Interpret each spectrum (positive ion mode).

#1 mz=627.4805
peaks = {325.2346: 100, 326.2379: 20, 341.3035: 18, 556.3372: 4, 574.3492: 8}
Tentative composition C34H68NaO8+. Confidence 0.52. RT 7.1 min.
Peak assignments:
- 341.3035: C21H41O3+
- 325.2346: C17H34NaO4+

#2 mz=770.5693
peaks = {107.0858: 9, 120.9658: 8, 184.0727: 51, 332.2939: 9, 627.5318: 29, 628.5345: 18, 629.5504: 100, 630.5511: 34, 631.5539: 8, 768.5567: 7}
Composition C43H81NO8P+; not identified further. Likely class: Glycerophospholipids. This scan alone may not settle the call. Confidence 0.97. RT 9.6 min.
Peak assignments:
- 629.5504: C41H73O4+
- 627.5318: C41H71O4+
- 332.2939: C22H38NO+
- 184.0727: C5H15NO4P+
- 107.0858: C8H11+

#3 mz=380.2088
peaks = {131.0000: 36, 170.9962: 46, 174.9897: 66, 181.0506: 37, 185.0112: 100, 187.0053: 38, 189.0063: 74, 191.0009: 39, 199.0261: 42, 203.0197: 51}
Reads as metal adduct ion. Confidence 0.60. RT 8.5 min.

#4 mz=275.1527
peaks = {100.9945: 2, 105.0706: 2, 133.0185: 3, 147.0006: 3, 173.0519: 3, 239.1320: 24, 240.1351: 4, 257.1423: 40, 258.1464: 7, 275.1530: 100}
Losses from the precursor: H2O to 257.1423, 2 H2O to 239.1320. Fragments with one fitting formula: 105.0706 C8H9+. RT 6.9 min.

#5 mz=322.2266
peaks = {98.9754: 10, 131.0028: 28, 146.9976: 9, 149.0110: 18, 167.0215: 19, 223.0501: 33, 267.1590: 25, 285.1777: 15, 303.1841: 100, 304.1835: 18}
No confident match or formula. RT 7.3 min.

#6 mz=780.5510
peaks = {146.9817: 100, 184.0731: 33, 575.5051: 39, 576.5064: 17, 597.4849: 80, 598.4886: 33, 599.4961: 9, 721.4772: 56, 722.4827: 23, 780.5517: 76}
Tentatively the lipid PC 34:2 (C42H80NO8P, [M+Na]+). Confidence 0.61. RT 8.6 min.
Peak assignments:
- 780.5517: precursor
- 721.4772: C39H71NaO8P+ (loss of C3H9N)
- 575.5051: C37H67O4+
- 146.9817: C2H5NaO4P+

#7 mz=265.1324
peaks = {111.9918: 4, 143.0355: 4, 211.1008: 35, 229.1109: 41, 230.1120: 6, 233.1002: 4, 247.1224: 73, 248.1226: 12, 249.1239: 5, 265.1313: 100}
Losses from the precursor: H2O to 247.1224, 2 H2O to 229.1109, 3 H2O to 211.1008. RT 6.1 min.

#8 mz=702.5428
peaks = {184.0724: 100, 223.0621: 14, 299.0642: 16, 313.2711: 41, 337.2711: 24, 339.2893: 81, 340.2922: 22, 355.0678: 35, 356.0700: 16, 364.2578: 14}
Composition C39H77NO7P+; not identified further. RT 9.6 min.

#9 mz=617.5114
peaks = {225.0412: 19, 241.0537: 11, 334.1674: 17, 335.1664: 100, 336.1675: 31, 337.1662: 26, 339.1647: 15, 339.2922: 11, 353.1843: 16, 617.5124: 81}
Tentative composition C37H70NaO5+. This spectrum alone may not be enough to confirm it. RT 8.2 min.

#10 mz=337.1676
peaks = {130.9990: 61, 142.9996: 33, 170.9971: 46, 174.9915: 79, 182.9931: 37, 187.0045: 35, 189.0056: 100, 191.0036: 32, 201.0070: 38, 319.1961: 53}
Reads as metal adduct ion. This scan alone may not settle the call. Confidence 0.67. RT 8.2 min.

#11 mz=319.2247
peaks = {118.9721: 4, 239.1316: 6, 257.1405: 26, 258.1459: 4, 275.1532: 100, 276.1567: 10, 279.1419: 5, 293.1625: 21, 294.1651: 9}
Composition C18H32NaO3+; not identified further. Another ion of the same compound would help confirm this. Much of the strong signal is not assigned to this ion. RT 7.0 min.

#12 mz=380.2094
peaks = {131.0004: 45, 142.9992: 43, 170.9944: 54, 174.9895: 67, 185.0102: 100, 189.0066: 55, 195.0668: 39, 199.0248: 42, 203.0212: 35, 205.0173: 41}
Reads as metal adduct ion. Confidence 0.60. RT 8.6 min.

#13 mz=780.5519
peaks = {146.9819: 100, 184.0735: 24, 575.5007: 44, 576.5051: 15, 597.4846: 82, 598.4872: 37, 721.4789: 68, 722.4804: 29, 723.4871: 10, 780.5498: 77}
Tentatively the lipid PC 34:2 (C42H80NO8P, [M+Na]+). Confidence 0.61. RT 8.5 min.
Peak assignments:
- 780.5498: precursor
- 721.4789: C39H71NaO8P+ (loss of C3H9N)
- 146.9819: C2H5NaO4P+

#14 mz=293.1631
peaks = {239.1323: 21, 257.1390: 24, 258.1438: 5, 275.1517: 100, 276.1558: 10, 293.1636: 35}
Losses from the precursor: H2O to 275.1517, 3 H2O to 239.1323. RT 7.0 min.

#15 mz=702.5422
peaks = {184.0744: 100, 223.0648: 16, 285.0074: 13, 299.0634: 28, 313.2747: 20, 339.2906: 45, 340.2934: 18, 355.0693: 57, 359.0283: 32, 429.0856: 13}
Tentative composition C39H77NO7P+. RT 9.6 min.

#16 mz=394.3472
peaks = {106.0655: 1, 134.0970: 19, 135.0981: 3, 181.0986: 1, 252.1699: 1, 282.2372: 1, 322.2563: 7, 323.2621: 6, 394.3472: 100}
Likely DODPA, CC(C)(C)CC(C)(C)c1ccc(Nc2ccc(C(C)(C)CC(C)(C)C)cc2)cc1 or a close isomer (C28H43N, [M+H]+). This scan alone may not settle the call. Confidence 0.76. RT 9.9 min.
Structure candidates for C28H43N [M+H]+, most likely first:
- DODPA, CC(C)(C)CC(C)(C)c1ccc(Nc2ccc(C(C)(C)CC(C)(C)C)cc2)cc1: 0.43
- CCCCCC(C)(C)c1ccc(Nc2ccc(C(C)(C)CCCCC)cc2)cc1: 0.12
- CCC(C)(C)C(C)(C)c1ccc(Nc2ccc(C(C)(C)C(C)(C)CC)cc2)cc1: 0.04
- CCCC(C)C(C)(C)c1ccc(Nc2ccc(C(C)(C)C(C)CCC)cc2)cc1: 0.03
- something else: 0.38
Peak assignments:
- 394.3472: precursor
- 323.2621: C23H33N+•
- 134.0970: C9H12N+
- 106.0655: C7H8N+

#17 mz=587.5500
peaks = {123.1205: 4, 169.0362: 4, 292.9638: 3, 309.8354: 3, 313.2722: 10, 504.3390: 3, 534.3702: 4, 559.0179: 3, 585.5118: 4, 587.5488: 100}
Tentative composition C36H72N2NaO2+. Another ion of the same compound would help confirm this. RT 9.2 min.

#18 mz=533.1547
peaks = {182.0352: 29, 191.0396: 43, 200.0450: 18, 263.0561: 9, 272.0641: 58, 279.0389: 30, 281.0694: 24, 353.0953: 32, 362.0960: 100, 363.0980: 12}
Tentative formulas, best first: C20H29N4O11S+ (100% of fragment height). RT 0.9 min.

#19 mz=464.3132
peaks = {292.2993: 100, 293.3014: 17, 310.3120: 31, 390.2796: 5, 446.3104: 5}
Likely formula C23H46NO6P ([M+H]+, ion C23H47NO6P+). This scan alone may not settle the call. Confidence 0.71. RT 6.8 min.
Peak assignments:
- 310.3120: C20H40NO+
- 292.2993: C20H38N+

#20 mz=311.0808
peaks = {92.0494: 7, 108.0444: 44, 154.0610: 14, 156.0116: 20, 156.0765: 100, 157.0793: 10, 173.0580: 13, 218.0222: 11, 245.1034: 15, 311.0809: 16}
Likely Sulfadimethoxine, COc1cc(NS(=O)(=O)c2ccc(N)cc2)nc(OC)n1 (C12H14N4O4S, [M+H]+). Likely class: Benzene and substituted derivatives. Confidence 0.78. RT 3.9 min.
Structure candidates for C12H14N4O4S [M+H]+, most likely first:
- Sulfadimethoxine, COc1cc(NS(=O)(=O)c2ccc(N)cc2)nc(OC)n1: 0.78
- sulphamoprine, COc1cc(OC)nc(NS(=O)(=O)c2ccc(N)cc2)n1: 0.09
- Sulfadoxine, COc1ncnc(NS(=O)(=O)c2ccc(N)cc2)c1OC: 0.05
- something else: 0.08
Peak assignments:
- 311.0809: precursor
- 245.1034: C12H13N4O2+ (loss of H2O2S)
- 218.0222: C6H8N3O4S+ (*S(=O)(=O)Nc1cc(OC)nc(OC)n1)
- 173.0580: C9H7N3O+•
- 156.0765: C6H10N3O2+ (*Nc1cc(OC)nc(OC)n1)
- 156.0116: C6H6NO2S+ (*S(=O)(=O)c1ccc(N)cc1)
- 154.0610: C6H8N3O2+ (*Nc1cc(OC)nc(OC)n1)
- 108.0444: C6H6NO+
- 92.0494: C6H6N+ (*c1ccc(N)cc1)

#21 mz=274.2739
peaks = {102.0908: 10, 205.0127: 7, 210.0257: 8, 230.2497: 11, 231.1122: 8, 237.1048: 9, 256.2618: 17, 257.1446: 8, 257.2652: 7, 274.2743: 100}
Composition C16H36NO2+; not identified further. RT 5.3 min.

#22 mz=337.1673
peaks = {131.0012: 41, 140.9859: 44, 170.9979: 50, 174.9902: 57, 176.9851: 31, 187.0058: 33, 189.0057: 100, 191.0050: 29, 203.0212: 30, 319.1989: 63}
Reads as metal adduct ion. This scan alone may not settle the call. Confidence 0.70. RT 8.1 min.

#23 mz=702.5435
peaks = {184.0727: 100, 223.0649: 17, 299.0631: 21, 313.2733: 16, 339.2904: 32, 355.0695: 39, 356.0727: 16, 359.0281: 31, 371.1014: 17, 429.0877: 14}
Tentative composition C39H77NO7P+. RT 9.5 min.

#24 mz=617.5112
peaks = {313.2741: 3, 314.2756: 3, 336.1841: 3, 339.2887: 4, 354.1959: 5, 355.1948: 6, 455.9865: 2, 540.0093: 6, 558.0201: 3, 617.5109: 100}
Composition C37H70NaO5+; not identified further. This scan alone may not settle the call. RT 8.5 min.

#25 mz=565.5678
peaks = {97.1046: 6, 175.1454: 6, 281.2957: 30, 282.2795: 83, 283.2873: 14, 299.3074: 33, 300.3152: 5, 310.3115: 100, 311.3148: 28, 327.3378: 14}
Likely N-[2-(hexadecanoylamino)ethyl]octadecanamide, CCCCCCCCCCCCCCCCCC(=O)NCCNC(=O)CCCCCCCCCCCCCCC or a close isomer (C36H72N2O2, [M+H]+). Confidence 0.71. RT 9.2 min.
Structure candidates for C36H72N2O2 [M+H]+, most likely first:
- N-[2-(hexadecanoylamino)ethyl]octadecanamide, CCCCCCCCCCCCCCCCCC(=O)NCCNC(=O)CCCCCCCCCCCCCCC: 0.71
- something else: 0.29
Peak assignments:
- 327.3378: C20H43N2O+
- 310.3115: C20H40NO+
- 282.2795: C18H36NO+
- 281.2957: C18H37N2+

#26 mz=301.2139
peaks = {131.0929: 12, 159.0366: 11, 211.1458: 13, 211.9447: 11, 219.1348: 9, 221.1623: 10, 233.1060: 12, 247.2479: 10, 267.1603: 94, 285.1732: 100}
Tentative composition C18H30NaO2+. This scan alone may not settle the call. Much of the strong signal is not assigned to this ion. RT 7.8 min.

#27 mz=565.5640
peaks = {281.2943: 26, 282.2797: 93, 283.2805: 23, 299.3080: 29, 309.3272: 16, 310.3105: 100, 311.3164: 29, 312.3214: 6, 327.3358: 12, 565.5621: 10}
[M+H]+ of C36H72N2O2; a weak lead is N-[2-(hexadecanoylamino)ethyl]octadecanamide, CCCCCCCCCCCCCCCCCC(=O)NCCNC(=O)CCCCCCCCCCCCCCC or something close to it. This scan alone may not settle the call. Confidence 0.69. RT 9.7 min.
Structure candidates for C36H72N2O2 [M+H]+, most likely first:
- N-[2-(hexadecanoylamino)ethyl]octadecanamide, CCCCCCCCCCCCCCCCCC(=O)NCCNC(=O)CCCCCCCCCCCCCCC: 0.69
- something else: 0.31
Peak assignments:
- 565.5621: precursor
- 327.3358: C20H43N2O+
- 310.3105: C20H40NO+
- 309.3272: C20H41N2+
- 282.2797: C18H36NO+
- 281.2943: C18H37N2+

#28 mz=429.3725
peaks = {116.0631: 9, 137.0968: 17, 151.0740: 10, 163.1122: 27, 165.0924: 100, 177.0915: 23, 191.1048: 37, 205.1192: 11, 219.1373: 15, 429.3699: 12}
Composition C29H49O2+; not identified further. RT 10.1 min.

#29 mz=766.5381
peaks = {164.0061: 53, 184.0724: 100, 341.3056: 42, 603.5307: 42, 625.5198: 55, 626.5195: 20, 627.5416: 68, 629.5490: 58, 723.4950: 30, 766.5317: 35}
Tentative composition C43H77NO8P+. Likely class: Glycerophospholipids. Confidence 0.66. RT 9.6 min.
Peak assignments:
- 766.5317: precursor
- 723.4950: C41H72O8P+ (loss of C2H5N)
- 629.5490: C41H73O4+
- 625.5198: C41H69O4+
- 341.3056: C21H41O3+
- 184.0724: C5H15NO4P+

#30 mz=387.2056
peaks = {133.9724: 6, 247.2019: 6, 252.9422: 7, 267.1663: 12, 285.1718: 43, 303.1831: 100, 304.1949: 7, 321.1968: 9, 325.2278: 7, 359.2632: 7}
Tentative formulas, best first: C17H31N4O4S+ (70% of fragment height). RT 7.3 min.

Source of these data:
Organism: Homo sapiens
Acquired on: maXis
Study design: Untargeted LC-MS/MS metabolomics of human breast milk samples from healthy donors, extracted with methanol-water and run in plates alongside solvent blanks. The deposit is a sample collection without an intervention or group comparison.
This injection: method: positive ESI, C18 RP-UPLC, maXis Impact, 5 uL injection; extract: methanol-water (4:1); clinical group: healthy; material: breast milk
